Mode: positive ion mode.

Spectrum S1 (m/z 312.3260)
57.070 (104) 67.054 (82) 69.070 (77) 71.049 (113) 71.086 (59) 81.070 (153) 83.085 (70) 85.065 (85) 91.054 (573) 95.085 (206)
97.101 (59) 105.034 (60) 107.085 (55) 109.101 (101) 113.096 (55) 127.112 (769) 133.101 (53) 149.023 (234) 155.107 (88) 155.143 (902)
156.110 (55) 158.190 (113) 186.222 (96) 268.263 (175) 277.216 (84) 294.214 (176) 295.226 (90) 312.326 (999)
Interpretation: Composition C20H42NO+; not identified further. A better scan would help confirm this. tR 356 s.
Peak formulas, by exact mass: 312.326 C20H42NO+ precursor | 268.263 C17H34NO+ (loss of C3H8) | 186.222 C12H28N+ (loss of C8H14O) | 158.190 C10H24N+ (loss of C10H18O) | 155.143 C10H19O+ (loss of C10H23N) | 127.112 C8H15O+ (loss of C12H27N) | 113.096 C7H13O+ (loss of C13H29N) | 109.101 C8H13+ | 107.085 C8H11+ | 97.101 C7H13+ | 95.085 C7H11+ | 85.065 C5H9O+ | 83.085 C6H11+ | 81.070 C6H9+ | 71.086 C5H11+ | 71.049 C4H7O+ | 69.070 C5H9+ | 67.054 C5H7+ | 57.070 C4H9+

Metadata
Instrument: Q Exactive
Run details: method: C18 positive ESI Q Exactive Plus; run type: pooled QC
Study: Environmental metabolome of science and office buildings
Tags: built environment
MassIVE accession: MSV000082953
